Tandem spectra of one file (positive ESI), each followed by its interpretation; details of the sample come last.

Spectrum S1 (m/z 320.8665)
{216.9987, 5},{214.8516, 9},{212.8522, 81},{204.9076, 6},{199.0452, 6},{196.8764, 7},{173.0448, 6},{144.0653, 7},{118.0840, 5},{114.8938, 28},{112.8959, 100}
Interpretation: Likely inorganic or metal-containing ion. (p = 0.65). Retention time: 0.2 min.

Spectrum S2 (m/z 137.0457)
{137.0451, 100} precursor,{121.0661, 18},{120.0574, 5},{120.0377, 9},{120.0191, 9},{119.0348, 97} C5H3N4+ (H2O lost),{111.0351, 5},{110.0340, 61} C4H4N3O+ (HCN lost),{107.0485, 6},{105.0447, 6},{103.0548, 33},{95.0487, 6},{94.0404, 14} C4H4N3+ (HNCO lost),{93.0683, 11},{93.0451, 7},{92.0239, 21} C4H2N3+ (CH3NO lost),{91.0542, 30},{82.0389, 17},{77.0386, 12}
Interpretation: Likely Hypoxanthine, Oc1ncnc2nc[nH]c12 (C5H4N4O, [M+H]+). (p = 0.82). Retention time: 0.3 min.
Structure candidates for C5H4N4O [M+H]+, most likely first: Hypoxanthine, Oc1ncnc2nc[nH]c12 (0.82); Allopurinol, Oc1ncnc2n[nH]cc12 (0.05); not listed (0.13)

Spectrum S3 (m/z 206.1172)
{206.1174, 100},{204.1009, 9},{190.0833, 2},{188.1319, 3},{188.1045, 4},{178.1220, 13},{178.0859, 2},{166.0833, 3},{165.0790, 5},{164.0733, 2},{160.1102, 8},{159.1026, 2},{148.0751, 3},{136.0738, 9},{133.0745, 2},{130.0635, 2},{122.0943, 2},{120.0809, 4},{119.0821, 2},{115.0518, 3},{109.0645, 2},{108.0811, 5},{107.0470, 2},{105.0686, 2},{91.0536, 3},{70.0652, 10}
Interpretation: Composition C12H16NO2+; not identified further. Retention time: 0.4 min.

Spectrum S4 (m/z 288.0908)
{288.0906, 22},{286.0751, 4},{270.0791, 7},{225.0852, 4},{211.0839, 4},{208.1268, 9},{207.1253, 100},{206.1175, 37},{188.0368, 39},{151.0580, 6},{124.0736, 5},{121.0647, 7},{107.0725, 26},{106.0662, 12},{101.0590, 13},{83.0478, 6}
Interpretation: Candidate ion formulas, none certain: C12H18NO5S+ (score 0.20, explains 69%). Retention time: 0.4 min.

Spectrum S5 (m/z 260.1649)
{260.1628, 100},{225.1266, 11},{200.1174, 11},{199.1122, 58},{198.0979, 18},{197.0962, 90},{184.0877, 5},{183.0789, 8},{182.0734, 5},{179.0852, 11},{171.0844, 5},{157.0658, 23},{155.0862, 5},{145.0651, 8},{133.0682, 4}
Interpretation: Neutral losses: H2O + NH3 to 225.1266. Candidate ion formulas, none certain: C16H22NO2+ (score 0.73, explains 61%). Top candidate: [M+H]+ of C16H21NO2. Assuming C16H22NO2+: fragment formulas: 225.1266 C16H17O+, 199.1122 C14H15O+, 197.0962 C14H13O+, 179.0852 C14H11+, 157.0658 C11H9O+, 155.0862 C12H11+, 145.0651 C10H9O+. Retention time: 1.2 min.

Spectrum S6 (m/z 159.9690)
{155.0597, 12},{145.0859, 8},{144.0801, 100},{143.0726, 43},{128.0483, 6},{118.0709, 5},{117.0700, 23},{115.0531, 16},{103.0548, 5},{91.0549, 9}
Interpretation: Not annotated. Retention time: 1.3 min.

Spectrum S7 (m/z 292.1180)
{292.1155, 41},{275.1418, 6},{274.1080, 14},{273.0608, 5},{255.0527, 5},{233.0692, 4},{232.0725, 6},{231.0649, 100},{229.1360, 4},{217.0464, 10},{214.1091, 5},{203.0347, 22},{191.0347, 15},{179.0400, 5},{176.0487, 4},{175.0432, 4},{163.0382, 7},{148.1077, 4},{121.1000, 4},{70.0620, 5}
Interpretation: Neutral losses: H2O to 274.1080. Candidate ion formulas, none certain: C15H18NO5+ (score 0.97, explains 56%). Top candidate: [M+H]+ of C15H17NO5. Assuming C15H18NO5+: main product ions: 274.1080 C15H16NO4+, 231.0649 C13H11O4+, 203.0347 C11H7O4+, 191.0347 C10H7O4+, 163.0382 C9H7O3+. Retention time: 2.4 min.

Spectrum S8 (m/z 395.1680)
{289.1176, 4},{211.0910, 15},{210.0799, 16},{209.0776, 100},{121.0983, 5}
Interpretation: Unknown. Retention time: 2.6 min.

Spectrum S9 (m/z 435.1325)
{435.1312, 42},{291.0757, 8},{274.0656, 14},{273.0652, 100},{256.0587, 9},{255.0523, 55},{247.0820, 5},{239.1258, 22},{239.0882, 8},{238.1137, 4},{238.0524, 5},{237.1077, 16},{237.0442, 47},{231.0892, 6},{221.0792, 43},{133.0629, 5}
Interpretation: Candidate ion formulas, none certain: C19H23N4O6S+ (score 0.10, explains 100%). Retention time: 2.8 min.

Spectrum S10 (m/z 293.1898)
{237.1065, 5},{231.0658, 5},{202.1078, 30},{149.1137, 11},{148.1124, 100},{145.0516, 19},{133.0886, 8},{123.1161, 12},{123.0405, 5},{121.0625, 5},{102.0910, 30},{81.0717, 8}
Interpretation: Fragments with one fitting formula: 123.1161 C9H15+. Retention time: 2.9 min.

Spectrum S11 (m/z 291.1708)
{202.1098, 11} C12H14N2O+•,{149.1150, 10},{148.1119, 100} C10H14N+,{145.0504, 13},{133.0880, 8},{102.0907, 10} C5H12NO+
Interpretation: Ion C16H23N2O3+, likely [M+H]+ of C16H22N2O3; structure open. (p = 0.73). Retention time: 2.9 min.

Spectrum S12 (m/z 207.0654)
{162.0639, 7},{161.0598, 44} C10H9O2+ (CH2O2 lost),{159.0360, 6},{150.0277, 4},{143.0561, 6},{134.0687, 4},{133.0646, 100} C9H9O+ (C2H2O3 lost),{131.0470, 4},{125.0970, 5},{119.0485, 5} C8H7O+ (C3H4O3 lost),{115.0518, 11},{105.0706, 28} C8H9+
Interpretation: Ion C11H11O4+, likely [M+H]+ of C11H10O4; structure open. (p = 0.72). Retention time: 2.9 min.

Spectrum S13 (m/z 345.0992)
{343.1661, 5},{330.2162, 6},{325.1678, 7},{309.0724, 10},{297.1667, 9},{291.0623, 8},{289.1466, 5},{282.0839, 7},{281.0792, 26},{279.0629, 10},{264.0738, 17},{263.0702, 100} C17H11O3+ (CH6O4 lost),{254.1217, 5},{253.1236, 14},{253.0865, 19} C16H13O3+ (C2H4O4 lost),{237.0438, 4},{235.0744, 17} C16H11O2+,{223.1047, 4},{219.0800, 12} C16H11O+,{211.0765, 16} C14H11O2+,{210.0741, 4},{209.0964, 4} C15H13O+,{197.0967, 4} C14H13O+,{163.0793, 5},{162.0937, 5},{159.0913, 5},{157.1020, 4} C12H13+,{148.0782, 4},{145.1040, 4},{143.0921, 4},{133.0644, 4} C9H9O+
Interpretation: Tentative composition C18H17O7+. A better scan would help confirm this. (p = 0.67). Retention time: 3.0 min.

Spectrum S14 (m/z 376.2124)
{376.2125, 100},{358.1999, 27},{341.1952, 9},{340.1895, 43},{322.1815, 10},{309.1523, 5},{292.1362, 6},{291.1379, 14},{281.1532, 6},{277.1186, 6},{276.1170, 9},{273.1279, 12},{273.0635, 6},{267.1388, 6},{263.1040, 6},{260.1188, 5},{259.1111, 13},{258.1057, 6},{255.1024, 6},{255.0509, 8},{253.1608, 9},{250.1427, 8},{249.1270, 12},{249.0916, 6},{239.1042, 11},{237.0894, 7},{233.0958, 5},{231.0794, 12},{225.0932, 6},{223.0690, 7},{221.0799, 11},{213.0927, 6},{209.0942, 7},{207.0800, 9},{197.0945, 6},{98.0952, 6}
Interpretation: Tentative composition C21H30NO5+. Retention time: 3.0 min.

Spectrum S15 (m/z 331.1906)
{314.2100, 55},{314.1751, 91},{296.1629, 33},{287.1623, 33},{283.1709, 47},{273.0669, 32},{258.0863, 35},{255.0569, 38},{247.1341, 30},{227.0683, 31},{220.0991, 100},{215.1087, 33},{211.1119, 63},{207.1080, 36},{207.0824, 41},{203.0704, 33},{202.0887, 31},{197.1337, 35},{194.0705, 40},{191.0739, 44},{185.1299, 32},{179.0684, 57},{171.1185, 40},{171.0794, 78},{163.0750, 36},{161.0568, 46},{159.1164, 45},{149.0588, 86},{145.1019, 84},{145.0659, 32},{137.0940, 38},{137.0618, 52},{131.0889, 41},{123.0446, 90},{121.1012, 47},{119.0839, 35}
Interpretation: Tentative composition C20H27O4+. Some main peaks are unassigned, so the spectrum may be mixed. Retention time: 3.2 min.

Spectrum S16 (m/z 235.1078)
{235.1073, 8} precursor,{218.1011, 5},{217.0972, 41} C12H13N2O2+ (H2O lost),{202.0736, 5},{192.0854, 8},{191.0815, 100} C10H11N2O2+ (C2H4O lost),{190.0627, 5},{189.1018, 16} C11H13N2O+ (CH2O2 lost),{174.0772, 12},{173.0711, 48} C10H9N2O+ (C2H6O2 lost),{162.1108, 4},{161.1067, 25} C10H13N2+ (C2H2O3 lost),{151.0393, 9} C8H7O3+ (C4H8N2 lost),{148.0942, 8},{147.0918, 65} C9H11N2+ (C3H4O3 lost),{146.0848, 8},{145.0756, 22} C9H9N2+ (C3H6O3 lost),{120.0810, 9} C8H10N+,{118.0649, 25} C8H8N+,{116.0507, 4}
Interpretation: Tentatively 4-(2-hydroxyethyl)-6,7-dimethyl-1H-quinoxaline-2,3-dione, Cc1cc2[nH]c(=O)c(=O)n(CCO)c2cc1C (C12H14N2O3, [M+H]+). (p = 0.57). Retention time: 3.2 min.
Structure candidates for C12H14N2O3 [M+H]+, most likely first: 4-(2-hydroxyethyl)-6,7-dimethyl-1H-quinoxaline-2,3-dione, Cc1cc2[nH]c(=O)c(=O)n(CCO)c2cc1C (0.57); not listed (0.43)

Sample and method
Sample origin: Ceratotherium simum simum
MS platform: maXis
Preparation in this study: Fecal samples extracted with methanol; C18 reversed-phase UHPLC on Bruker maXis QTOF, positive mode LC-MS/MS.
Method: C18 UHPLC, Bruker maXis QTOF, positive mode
Material: feces
Extract: methanol
Data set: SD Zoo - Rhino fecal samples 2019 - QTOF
